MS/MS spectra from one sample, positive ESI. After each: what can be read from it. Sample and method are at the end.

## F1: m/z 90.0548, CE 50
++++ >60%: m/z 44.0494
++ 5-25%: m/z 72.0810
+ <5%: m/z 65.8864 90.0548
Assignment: Likely formula C3H7NO2 ([M+H]+, ion C3H8NO2+). (p = 0.83). It comes off at 388 s.
Structure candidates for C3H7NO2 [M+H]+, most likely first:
Alanine, CC(N)C(=O)O, p=0.34
Sarcosine, CNCC(=O)O, p=0.04
beta-Alanine, NCCC(=O)O, p=0.03
other, p=0.59

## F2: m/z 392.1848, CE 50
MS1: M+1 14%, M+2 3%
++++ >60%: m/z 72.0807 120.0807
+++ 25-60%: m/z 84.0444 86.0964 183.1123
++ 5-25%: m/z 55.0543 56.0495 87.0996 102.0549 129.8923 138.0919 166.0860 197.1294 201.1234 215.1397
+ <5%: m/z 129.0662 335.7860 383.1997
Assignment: Best ion formula, uncertain: C16H30N3O6S+. (p = 0.51). It comes off at 388 s.

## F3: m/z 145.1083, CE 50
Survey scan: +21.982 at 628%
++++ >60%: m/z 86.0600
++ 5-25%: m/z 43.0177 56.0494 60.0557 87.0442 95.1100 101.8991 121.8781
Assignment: [M+H]+ of C5H12N4O, probably 4-guanidinobutanamide, NC(=O)CCCN=C(N)N. (p = 0.78). It comes off at 388 s.
Structure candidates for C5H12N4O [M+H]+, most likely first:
4-guanidinobutanamide, NC(=O)CCCN=C(N)N, p=0.78
other, p=0.22

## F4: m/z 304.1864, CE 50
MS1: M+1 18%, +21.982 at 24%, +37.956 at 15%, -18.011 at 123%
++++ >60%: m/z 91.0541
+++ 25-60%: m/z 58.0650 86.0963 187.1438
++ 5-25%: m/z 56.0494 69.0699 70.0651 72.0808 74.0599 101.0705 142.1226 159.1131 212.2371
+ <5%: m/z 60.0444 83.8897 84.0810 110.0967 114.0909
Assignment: [M+H]+ of C13H25N3O5; a weak lead is Thr-Ile-Ala, CCC(C)C(NC(=O)C(N)C(C)O)C(=O)NC(C)C(=O)O or something close to it. (p = 0.61). It comes off at 388 s.
Structure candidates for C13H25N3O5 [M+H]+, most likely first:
Thr-Ile-Ala, CCC(C)C(NC(=O)C(N)C(C)O)C(=O)NC(C)C(=O)O, p=0.61
Thr-Leu-Ala, CC(C)CC(NC(=O)C(N)C(C)O)C(=O)NC(C)C(=O)O, p=0.04
Thr-Ala-Ile, CCC(C)C(NC(=O)C(C)NC(=O)C(N)C(C)O)C(=O)O, p=0.03
other, p=0.32

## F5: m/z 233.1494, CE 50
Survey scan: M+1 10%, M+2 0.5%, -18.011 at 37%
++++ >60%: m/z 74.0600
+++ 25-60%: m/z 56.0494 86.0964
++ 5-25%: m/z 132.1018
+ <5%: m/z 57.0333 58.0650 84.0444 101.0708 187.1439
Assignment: Likely formula C10H20N2O4 ([M+H]+, ion C10H21N2O4+). Class: Carboxylic acids and derivatives. (p = 0.99). It comes off at 388 s.
Structure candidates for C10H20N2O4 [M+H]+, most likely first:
Threonylleucine, CC(C)CC(NC(=O)C(N)C(C)O)C(=O)O, p=0.30
Thr-Ile, CCC(C)C(NC(=O)C(N)C(C)O)C(=O)O, p=0.10
other, p=0.60

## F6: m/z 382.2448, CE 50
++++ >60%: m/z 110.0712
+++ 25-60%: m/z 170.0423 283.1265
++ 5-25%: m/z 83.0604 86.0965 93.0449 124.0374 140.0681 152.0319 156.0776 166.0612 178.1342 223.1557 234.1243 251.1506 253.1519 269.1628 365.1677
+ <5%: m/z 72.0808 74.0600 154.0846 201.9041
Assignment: [M+H]+ of C18H31N5O4; a weak lead is CCC(C)C(N)C(=O)NC(Cc1cnc[nH]1)C(=O)NC(CC(C)C)C(=O)O or something close to it. Class: Polypeptides. (p = 0.51) The spectrum may be mixed. It comes off at 386 s.

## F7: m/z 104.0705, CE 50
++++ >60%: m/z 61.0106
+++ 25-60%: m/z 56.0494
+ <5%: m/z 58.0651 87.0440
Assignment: Likely formula C4H9NO2 ([M+H]+, ion C4H10NO2+). Much of the strong signal is not assigned to this ion. The spectrum may be mixed. It comes off at 388 s.

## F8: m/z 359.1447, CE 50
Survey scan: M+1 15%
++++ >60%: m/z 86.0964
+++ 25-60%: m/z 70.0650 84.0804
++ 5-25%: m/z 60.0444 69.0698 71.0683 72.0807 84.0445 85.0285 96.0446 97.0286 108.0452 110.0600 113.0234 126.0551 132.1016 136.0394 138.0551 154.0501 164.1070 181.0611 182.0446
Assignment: Assigned ions: 138.0551 C7H8NO2+, 110.0600 C6H8NO+, 86.0964 C5H12N+, 84.0804 C5H10N+, 70.0650 C4H8N+, 69.0698 C5H9+. Best ion formula, uncertain: C15H23N2O8+. (p = 0.58). It comes off at 387 s.

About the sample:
Species: Escherichia coli
MS platform: Thermo Orbitrap Exploris 240
Dose: 4x MIC
Material: culture supernatant
Strain: clinical isolate
Time: 4 h
Dataset: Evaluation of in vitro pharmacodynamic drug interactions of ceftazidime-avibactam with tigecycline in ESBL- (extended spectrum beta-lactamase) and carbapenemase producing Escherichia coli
